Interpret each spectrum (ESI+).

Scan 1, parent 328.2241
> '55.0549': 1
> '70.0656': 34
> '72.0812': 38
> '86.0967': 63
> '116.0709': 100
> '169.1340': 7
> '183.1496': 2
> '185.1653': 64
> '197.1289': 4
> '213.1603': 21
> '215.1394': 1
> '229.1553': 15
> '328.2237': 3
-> [M+H]+ of C16H29N3O4; a weak lead is Leu-Val-Pro, CC(C)CC(N)C(=O)NC(C(=O)N1CCCC1C(=O)O)C(C)C or something close to it. Class: Carboxylic acids and derivatives. tR 102 s.
Chance of each structure for C16H29N3O4 [M+H]+: Ile-Val-Pro, CCC(C)C(N)C(=O)NC(C(=O)N1CCCC1C(=O)O)C(C)C: 0.10; Val-Ile-Pro, CCC(C)C(NC(=O)C(N)C(C)C)C(=O)N1CCCC1C(=O)O: 0.08; Leu-Val-Pro, CC(C)CC(N)C(=O)NC(C(=O)N1CCCC1C(=O)O)C(C)C: 0.06; Val-Leu-Pro, CC(C)CC(NC(=O)C(N)C(C)C)C(=O)N1CCCC1C(=O)O: 0.04; not listed: 0.72
Assigned peaks: 328.2237 C16H30N3O4+ (precursor); 229.1553 C11H21N2O3+ (C5H9NO lost); 213.1603 C11H21N2O2+; 185.1653 C10H21N2O+; 169.1340 C9H17N2O+; 116.0709 C5H10NO2+; 86.0967 C5H12N+; 72.0812 C4H10N+; 70.0656 C4H8N+

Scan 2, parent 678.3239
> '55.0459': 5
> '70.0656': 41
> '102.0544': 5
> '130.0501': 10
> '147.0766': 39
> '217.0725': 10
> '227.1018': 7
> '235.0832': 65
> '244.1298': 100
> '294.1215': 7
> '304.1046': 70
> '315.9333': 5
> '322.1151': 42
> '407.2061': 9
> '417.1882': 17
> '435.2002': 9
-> Tentative composition C29H44N9O10+. Class: Polypeptides. tR 94 s.
Assigned peaks: 435.2002 C19H27N6O6+; 244.1298 C10H18N3O4+; 235.0832 C10H11N4O3+; 217.0725 C10H9N4O2+; 147.0766 C5H11N2O3+; 130.0501 C5H8NO3+; 102.0544 C4H8NO2+; 70.0656 C4H8N+

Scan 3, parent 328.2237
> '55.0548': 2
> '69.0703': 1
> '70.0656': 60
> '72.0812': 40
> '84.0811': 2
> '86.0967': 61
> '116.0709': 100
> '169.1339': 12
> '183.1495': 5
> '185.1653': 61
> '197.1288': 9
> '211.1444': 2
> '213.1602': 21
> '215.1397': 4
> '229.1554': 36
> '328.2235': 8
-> [M+H]+ of C16H29N3O4; a weak lead is Leu-Val-Pro, CC(C)CC(N)C(=O)NC(C(=O)N1CCCC1C(=O)O)C(C)C or something close to it. tR 90 s.
Chance of each structure for C16H29N3O4 [M+H]+: Ile-Val-Pro, CCC(C)C(N)C(=O)NC(C(=O)N1CCCC1C(=O)O)C(C)C: 0.14; Leu-Val-Pro, CC(C)CC(N)C(=O)NC(C(=O)N1CCCC1C(=O)O)C(C)C: 0.06; Val-Ile-Pro, CCC(C)C(NC(=O)C(N)C(C)C)C(=O)N1CCCC1C(=O)O: 0.06; not listed: 0.74
Assigned peaks: 328.2235 C16H30N3O4+ (precursor); 229.1554 C11H21N2O3+ (C5H9NO lost); 215.1397 C10H19N2O3+; 213.1602 C11H21N2O2+; 197.1288 C10H17N2O2+; 185.1653 C10H21N2O+; 183.1495 C10H19N2O+; 169.1339 C9H17N2O+; 116.0709 C5H10NO2+; 86.0967 C5H12N+; 72.0812 C4H10N+; 70.0656 C4H8N+

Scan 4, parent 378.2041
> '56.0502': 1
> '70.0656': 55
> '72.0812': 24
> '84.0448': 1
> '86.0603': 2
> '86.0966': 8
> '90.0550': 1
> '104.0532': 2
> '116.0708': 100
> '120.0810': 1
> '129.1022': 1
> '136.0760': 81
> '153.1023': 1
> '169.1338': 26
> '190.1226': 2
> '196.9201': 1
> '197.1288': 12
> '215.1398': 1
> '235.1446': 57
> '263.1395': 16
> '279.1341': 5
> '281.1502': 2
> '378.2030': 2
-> [M+H]+ of C19H27N3O5; a weak lead is Tyr-Val-Pro, CC(C)C(NC(=O)C(N)Cc1ccc(O)cc1)C(=O)N1CCCC1C(=O)O or something close to it. Class: Carboxylic acids and derivatives. tR 103 s.
Chance of each structure for C19H27N3O5 [M+H]+: Val-Tyr-Pro, CC(C)C(N)C(=O)NC(Cc1ccc(O)cc1)C(=O)N1CCCC1C(=O)O: 0.27; Tyr-Val-Pro, CC(C)C(NC(=O)C(N)Cc1ccc(O)cc1)C(=O)N1CCCC1C(=O)O: 0.20; not listed: 0.53
Assigned peaks: 378.2030 C19H28N3O5+ (precursor); 279.1341 C14H19N2O4+ (C5H9NO lost); 263.1395 C14H19N2O3+; 235.1446 C13H19N2O2+; 197.1288 C10H17N2O2+; 169.1338 C9H17N2O+; 136.0760 C8H10NO+; 116.0708 C5H10NO2+; 86.0966 C5H12N+; 72.0812 C4H10N+; 70.0656 C4H8N+

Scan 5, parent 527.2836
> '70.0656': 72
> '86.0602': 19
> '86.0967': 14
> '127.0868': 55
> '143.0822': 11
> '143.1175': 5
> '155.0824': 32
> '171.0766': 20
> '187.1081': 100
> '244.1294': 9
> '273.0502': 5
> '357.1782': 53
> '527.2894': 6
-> Likely formula C23H38N6O8 ([M+H]+, ion C23H39N6O8+). tR 102 s.
Assigned peaks: 527.2894 C23H39N6O8+ (precursor); 357.1782 C15H25N4O6+; 244.1294 C10H18N3O4+; 187.1081 C8H15N2O3+; 171.0766 C7H11N2O3+; 155.0824 C7H11N2O2+; 143.1175 C7H15N2O+; 143.0822 C6H11N2O2+; 127.0868 C6H11N2O+; 86.0967 C5H12N+; 86.0602 C4H8NO+; 70.0656 C4H8N+

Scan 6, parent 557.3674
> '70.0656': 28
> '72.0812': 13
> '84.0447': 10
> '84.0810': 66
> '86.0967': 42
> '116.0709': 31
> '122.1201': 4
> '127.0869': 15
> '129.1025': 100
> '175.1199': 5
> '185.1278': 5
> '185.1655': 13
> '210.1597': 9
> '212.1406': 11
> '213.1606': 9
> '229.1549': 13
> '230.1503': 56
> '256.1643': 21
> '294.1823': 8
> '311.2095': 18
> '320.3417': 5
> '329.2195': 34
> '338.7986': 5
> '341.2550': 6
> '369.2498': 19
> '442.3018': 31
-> [M+H]+ of C26H48N6O7; a weak lead is CCC(C)C(NC(=O)C(NC(=O)C(CCCCN)NC(=O)C(N)C(C)O)C(C)C)C(=O)N1CCCC1C(=O)O or something close to it. tR 94 s.
Chance of each structure for C26H48N6O7 [M+H]+: CCC(C)C(NC(=O)C(NC(=O)C(CCCCN)NC(=O)C(N)C(C)O)C(C)C)C(=O)N1CCCC1C(=O)O: 0.14; not listed: 0.86
Assigned peaks: 369.2498 C18H33N4O4+; 341.2550 C17H33N4O3+; 329.2195 C15H29N4O4+; 311.2095 C15H27N4O3+; 294.1823 C15H24N3O3+; 256.1643 C10H20N6O2+•; 230.1503 C10H20N3O3+; 229.1549 C11H21N2O3+; 213.1606 C11H21N2O2+; 212.1406 C10H18N3O2+; 185.1655 C10H21N2O+; 175.1199 C6H15N4O2+; 129.1025 C6H13N2O+; 127.0869 C6H11N2O+; 116.0709 C5H10NO2+; 86.0967 C5H12N+; 84.0810 C5H10N+; 84.0447 C4H6NO+; 72.0812 C4H10N+; 70.0656 C4H8N+

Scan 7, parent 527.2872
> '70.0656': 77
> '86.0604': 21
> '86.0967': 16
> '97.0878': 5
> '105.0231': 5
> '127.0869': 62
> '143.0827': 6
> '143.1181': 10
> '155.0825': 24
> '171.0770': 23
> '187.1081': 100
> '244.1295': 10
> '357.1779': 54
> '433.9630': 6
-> By mass alone: 171.0770 C7H11N2O3+, 155.0825 C7H11N2O2+, 143.1181 C7H15N2O+, 127.0869 C6H11N2O+, 86.0967 C5H12N+, 86.0604 C4H8NO+, 70.0656 C4H8N+. Formula candidates: C28H39N4O6+ (score 0.13, explains 86%). tR 101 s.

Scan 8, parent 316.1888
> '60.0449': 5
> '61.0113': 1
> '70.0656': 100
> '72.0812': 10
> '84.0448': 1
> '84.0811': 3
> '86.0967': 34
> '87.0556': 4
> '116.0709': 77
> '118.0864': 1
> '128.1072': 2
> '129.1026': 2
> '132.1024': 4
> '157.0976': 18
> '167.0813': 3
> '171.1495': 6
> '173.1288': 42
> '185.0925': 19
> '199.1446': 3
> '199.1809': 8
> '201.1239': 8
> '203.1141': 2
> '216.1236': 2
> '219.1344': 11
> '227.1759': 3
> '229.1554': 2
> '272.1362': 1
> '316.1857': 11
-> [M+H]+ of C14H25N3O5; a weak lead is Ser-Leu-Pro, CC(C)CC(NC(=O)C(N)CO)C(=O)N1CCCC1C(=O)O or something close to it. Class: Carboxylic acids and derivatives. tR 88 s.
Chance of each structure for C14H25N3O5 [M+H]+: Ser-Ile-Pro, CCC(C)C(NC(=O)C(N)CO)C(=O)N1CCCC1C(=O)O: 0.17; Ser-Leu-Pro, CC(C)CC(NC(=O)C(N)CO)C(=O)N1CCCC1C(=O)O: 0.05; Ile-Ser-Pro, CCC(C)C(N)C(=O)NC(CO)C(=O)N1CCCC1C(=O)O: 0.05; not listed: 0.73
Assigned peaks: 316.1857 C14H26N3O5+ (precursor); 219.1344 C9H19N2O4+ (C5H7NO lost); 201.1239 C9H17N2O3+; 199.1809 C11H23N2O+; 185.0925 C8H13N2O3+; 173.1288 C8H17N2O2+; 171.1495 C9H19N2O+; 157.0976 C7H13N2O2+; 116.0709 C5H10NO2+; 86.0967 C5H12N+; 72.0812 C4H10N+; 70.0656 C4H8N+; 60.0449 C2H6NO+

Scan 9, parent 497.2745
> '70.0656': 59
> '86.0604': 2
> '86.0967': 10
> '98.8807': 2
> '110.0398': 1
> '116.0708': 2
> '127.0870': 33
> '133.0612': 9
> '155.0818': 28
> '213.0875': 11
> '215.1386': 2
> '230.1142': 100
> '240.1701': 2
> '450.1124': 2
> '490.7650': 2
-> [M+H]+ of C22H36N6O7; a weak lead is CCC(C)C(NC(=O)C1CCCN1C(=O)CN)C(=O)N1CCCC1C(=O)NC(CC(N)=O)C(=O)O or something close to it. Class: Polypeptides. tR 99 s.
Chance of each structure for C22H36N6O7 [M+H]+: CCC(C)C(NC(=O)C1CCCN1C(=O)CN)C(=O)N1CCCC1C(=O)NC(CC(N)=O)C(=O)O: 0.20; CC(C)CC(NC(=O)C1CCCN1C(=O)CN)C(=O)N1CCCC1C(=O)NC(CC(N)=O)C(=O)O (in silico): 0.06; not listed: 0.74
Assigned peaks: 230.1142 C9H16N3O4+; 213.0875 C9H13N2O4+; 155.0818 C7H11N2O2+; 133.0612 C4H9N2O3+; 127.0870 C6H11N2O+; 86.0967 C5H12N+; 70.0656 C4H8N+

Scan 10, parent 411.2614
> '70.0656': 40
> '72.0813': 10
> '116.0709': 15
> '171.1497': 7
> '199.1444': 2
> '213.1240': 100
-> Likely CC(C)C(N)C(=O)NC(C(=O)N1CCCC1C(=O)N1CCCC1C(=O)O)C(C)C or a close isomer (C20H34N4O5, [M+H]+). Class: Polypeptides. tR 87 s.
Chance of each structure for C20H34N4O5 [M+H]+: CC(C)C(N)C(=O)NC(C(=O)N1CCCC1C(=O)N1CCCC1C(=O)O)C(C)C: 0.76; not listed: 0.24
Assigned peaks: 213.1240 C10H17N2O3+; 171.1497 C9H19N2O+; 116.0709 C5H10NO2+; 72.0813 C4H10N+; 70.0656 C4H8N+

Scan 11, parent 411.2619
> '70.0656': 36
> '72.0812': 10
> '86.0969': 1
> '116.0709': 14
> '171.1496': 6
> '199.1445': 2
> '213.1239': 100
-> Likely CC(C)C(N)C(=O)NC(C(=O)N1CCCC1C(=O)N1CCCC1C(=O)O)C(C)C or a close isomer (C20H34N4O5, [M+H]+). Class: Polypeptides. tR 93 s.
Chance of each structure for C20H34N4O5 [M+H]+: CC(C)C(N)C(=O)NC(C(=O)N1CCCC1C(=O)N1CCCC1C(=O)O)C(C)C: 0.76; not listed: 0.24
Assigned peaks: 213.1239 C10H17N2O3+; 171.1496 C9H19N2O+; 116.0709 C5H10NO2+; 72.0812 C4H10N+; 70.0656 C4H8N+

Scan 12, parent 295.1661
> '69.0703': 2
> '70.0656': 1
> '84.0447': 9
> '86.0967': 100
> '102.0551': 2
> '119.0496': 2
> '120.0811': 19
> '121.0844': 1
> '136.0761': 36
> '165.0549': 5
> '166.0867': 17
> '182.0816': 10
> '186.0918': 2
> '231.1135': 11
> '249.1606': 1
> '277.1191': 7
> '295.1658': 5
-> [M+H]+ of C15H22N2O4; a weak lead is H-Leu-Tyr-OH, CC(C)CC(N)C(=O)NC(Cc1ccc(O)cc1)C(=O)O or something close to it. tR 85 s.
Chance of each structure for C15H22N2O4 [M+H]+: H-Leu-Tyr-OH, CC(C)CC(N)C(=O)NC(Cc1ccc(O)cc1)C(=O)O: 0.56; Ile-Tyr, CCC(C)C(N)C(=O)NC(Cc1ccc(O)cc1)C(=O)O: 0.11; not listed: 0.33
Assigned peaks: 295.1658 C15H23N2O4+ (precursor); 231.1135 C13H15N2O2+ (C2H8O2 lost); 182.0816 C9H12NO3+; 166.0867 C9H12NO2+; 165.0549 C9H9O3+; 136.0761 C8H10NO+; 120.0811 C8H10N+; 86.0967 C5H12N+; 84.0447 C4H6NO+

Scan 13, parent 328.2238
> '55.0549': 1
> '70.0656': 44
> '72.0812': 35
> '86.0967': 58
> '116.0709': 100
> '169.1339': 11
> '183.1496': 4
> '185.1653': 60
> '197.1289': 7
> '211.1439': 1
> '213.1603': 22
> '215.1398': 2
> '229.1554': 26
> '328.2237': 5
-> [M+H]+ of C16H29N3O4; a weak lead is Leu-Val-Pro, CC(C)CC(N)C(=O)NC(C(=O)N1CCCC1C(=O)O)C(C)C or something close to it. Class: Carboxylic acids and derivatives. tR 96 s.
Chance of each structure for C16H29N3O4 [M+H]+: Ile-Val-Pro, CCC(C)C(N)C(=O)NC(C(=O)N1CCCC1C(=O)O)C(C)C: 0.10; Val-Ile-Pro, CCC(C)C(NC(=O)C(N)C(C)C)C(=O)N1CCCC1C(=O)O: 0.08; Leu-Val-Pro, CC(C)CC(N)C(=O)NC(C(=O)N1CCCC1C(=O)O)C(C)C: 0.06; Val-Leu-Pro, CC(C)CC(NC(=O)C(N)C(C)C)C(=O)N1CCCC1C(=O)O: 0.04; not listed: 0.72
Assigned peaks: 328.2237 C16H30N3O4+ (precursor); 229.1554 C11H21N2O3+ (C5H9NO lost); 213.1603 C11H21N2O2+; 197.1289 C10H17N2O2+; 185.1653 C10H21N2O+; 169.1339 C9H17N2O+; 116.0709 C5H10NO2+; 86.0967 C5H12N+; 72.0812 C4H10N+; 70.0656 C4H8N+

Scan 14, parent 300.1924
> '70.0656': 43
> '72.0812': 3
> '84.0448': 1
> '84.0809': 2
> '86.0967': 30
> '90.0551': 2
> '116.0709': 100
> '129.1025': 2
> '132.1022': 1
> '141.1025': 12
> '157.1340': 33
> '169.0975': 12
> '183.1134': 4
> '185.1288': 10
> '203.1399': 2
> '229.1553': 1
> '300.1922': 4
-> [M+H]+ of C14H25N3O4; a weak lead is Ala-Ile-Pro, CCC(C)C(NC(=O)C(C)N)C(=O)N1CCCC1C(=O)O or something close to it. Class: Carboxylic acids and derivatives. tR 95 s.
Chance of each structure for C14H25N3O4 [M+H]+: Ala-Ile-Pro, CCC(C)C(NC(=O)C(C)N)C(=O)N1CCCC1C(=O)O: 0.50; Ala-Leu-Pro, CC(C)CC(NC(=O)C(C)N)C(=O)N1CCCC1C(=O)O: 0.04; Leu-Ala-Pro, CC(C)CC(N)C(=O)NC(C)C(=O)N1CCCC1C(=O)O: 0.03; not listed: 0.43
Assigned peaks: 300.1922 C14H26N3O4+ (precursor); 185.1288 C9H17N2O2+; 169.0975 C8H13N2O2+; 157.1340 C8H17N2O+; 141.1025 C7H13N2O+; 116.0709 C5H10NO2+; 86.0967 C5H12N+; 70.0656 C4H8N+

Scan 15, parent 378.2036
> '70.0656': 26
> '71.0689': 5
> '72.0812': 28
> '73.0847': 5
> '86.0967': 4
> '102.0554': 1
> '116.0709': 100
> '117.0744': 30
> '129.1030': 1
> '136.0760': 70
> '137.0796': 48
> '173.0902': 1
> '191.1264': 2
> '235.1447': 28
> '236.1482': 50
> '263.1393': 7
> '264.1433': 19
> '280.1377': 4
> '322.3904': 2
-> [M+H]+ of C19H27N3O5; a weak lead is Tyr-Val-Pro, CC(C)C(NC(=O)C(N)Cc1ccc(O)cc1)C(=O)N1CCCC1C(=O)O or something close to it. Class: Carboxylic acids and derivatives. tR 98 s.
Chance of each structure for C19H27N3O5 [M+H]+: Tyr-Val-Pro, CC(C)C(NC(=O)C(N)Cc1ccc(O)cc1)C(=O)N1CCCC1C(=O)O: 0.17; Val-Tyr-Pro, CC(C)C(N)C(=O)NC(Cc1ccc(O)cc1)C(=O)N1CCCC1C(=O)O: 0.11; not listed: 0.72
Assigned peaks: 263.1393 C14H19N2O3+; 235.1447 C13H19N2O2+; 136.0760 C8H10NO+; 116.0709 C5H10NO2+; 86.0967 C5H12N+; 72.0812 C4H10N+; 70.0656 C4H8N+

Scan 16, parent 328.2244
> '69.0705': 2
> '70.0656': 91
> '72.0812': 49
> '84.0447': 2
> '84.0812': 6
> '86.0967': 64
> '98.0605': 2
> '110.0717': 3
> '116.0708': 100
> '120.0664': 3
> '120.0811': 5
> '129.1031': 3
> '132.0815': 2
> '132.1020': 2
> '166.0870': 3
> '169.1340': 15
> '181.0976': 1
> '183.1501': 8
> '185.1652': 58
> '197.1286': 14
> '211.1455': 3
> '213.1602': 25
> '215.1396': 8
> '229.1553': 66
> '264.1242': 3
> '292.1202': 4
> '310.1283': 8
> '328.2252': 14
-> [M+H]+ of C16H29N3O4; a weak lead is Leu-Val-Pro, CC(C)CC(N)C(=O)NC(C(=O)N1CCCC1C(=O)O)C(C)C or something close to it. Class: Carboxylic acids and derivatives. tR 79 s.
Chance of each structure for C16H29N3O4 [M+H]+: Ile-Val-Pro, CCC(C)C(N)C(=O)NC(C(=O)N1CCCC1C(=O)O)C(C)C: 0.14; Leu-Val-Pro, CC(C)CC(N)C(=O)NC(C(=O)N1CCCC1C(=O)O)C(C)C: 0.06; Val-Ile-Pro, CCC(C)C(NC(=O)C(N)C(C)C)C(=O)N1CCCC1C(=O)O: 0.06; not listed: 0.74
Assigned peaks: 328.2252 C16H30N3O4+ (precursor); 229.1553 C11H21N2O3+ (C5H9NO lost); 215.1396 C10H19N2O3+; 213.1602 C11H21N2O2+; 197.1286 C10H17N2O2+; 185.1652 C10H21N2O+; 183.1501 C10H19N2O+; 169.1340 C9H17N2O+; 120.0811 C8H10N+; 116.0708 C5H10NO2+; 86.0967 C5H12N+; 84.0812 C5H10N+; 72.0812 C4H10N+; 70.0656 C4H8N+

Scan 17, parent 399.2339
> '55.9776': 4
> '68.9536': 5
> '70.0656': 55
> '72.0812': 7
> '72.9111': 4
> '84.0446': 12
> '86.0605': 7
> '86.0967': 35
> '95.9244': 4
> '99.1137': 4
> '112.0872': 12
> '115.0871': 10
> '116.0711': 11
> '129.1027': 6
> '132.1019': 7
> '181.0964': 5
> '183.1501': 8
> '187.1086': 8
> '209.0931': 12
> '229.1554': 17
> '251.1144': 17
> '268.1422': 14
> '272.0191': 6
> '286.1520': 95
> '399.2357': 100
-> Reads as magnesium adduct ion (MgC18H35N2O6+). tR 101 s.

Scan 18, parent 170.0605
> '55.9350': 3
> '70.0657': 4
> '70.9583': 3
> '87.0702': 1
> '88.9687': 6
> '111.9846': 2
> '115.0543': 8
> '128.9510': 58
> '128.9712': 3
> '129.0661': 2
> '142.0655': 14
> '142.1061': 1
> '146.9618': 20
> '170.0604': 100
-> [M+H-H2O]+ of C11H9NO2; best candidate, uncertain: Indoleacrylic acid, O=C(O)C=Cc1c[nH]c2ccccc12. tR 91 s.

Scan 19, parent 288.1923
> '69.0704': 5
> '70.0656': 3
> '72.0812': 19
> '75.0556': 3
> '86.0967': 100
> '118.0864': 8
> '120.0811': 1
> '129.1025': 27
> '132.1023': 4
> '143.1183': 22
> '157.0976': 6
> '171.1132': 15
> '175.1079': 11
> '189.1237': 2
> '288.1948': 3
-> [M+H]+ of C13H25N3O4; a weak lead is Ile-Gly-Val, CCC(C)C(N)C(=O)NCC(=O)NC(C(=O)O)C(C)C or something close to it. Class: Polypeptides. tR 95 s.
Chance of each structure for C13H25N3O4 [M+H]+: Ile-Gly-Val, CCC(C)C(N)C(=O)NCC(=O)NC(C(=O)O)C(C)C: 0.57; Leu-Gly-Val, CC(C)CC(N)C(=O)NCC(=O)NC(C(=O)O)C(C)C: 0.06; not listed: 0.37
Assigned peaks: 288.1948 C13H26N3O4+ (precursor); 175.1079 C7H15N2O3+; 171.1132 C8H15N2O2+; 157.0976 C7H13N2O2+; 143.1183 C7H15N2O+; 129.1025 C6H13N2O+; 118.0864 C5H12NO2+; 86.0967 C5H12N+; 72.0812 C4H10N+; 69.0704 C5H9+

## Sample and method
Organism: Bacteroides thetaiotaomicron
Instrument: Q Exactive
Study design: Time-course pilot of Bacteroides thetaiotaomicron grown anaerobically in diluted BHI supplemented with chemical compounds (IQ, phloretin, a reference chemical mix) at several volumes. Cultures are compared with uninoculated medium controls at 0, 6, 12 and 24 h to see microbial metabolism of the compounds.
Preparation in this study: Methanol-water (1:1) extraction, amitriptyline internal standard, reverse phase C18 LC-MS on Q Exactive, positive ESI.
Setting: anaerobic
Strain: VPI-5482
Dose: 10 uL
Extract: methanol-water (1:1)
Medium: diluted BHI
Treatment: IQ
Time: 24 h
Method: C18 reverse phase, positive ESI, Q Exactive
Material: culture supernatant
Title: Bacteroides thetaiotaomicron
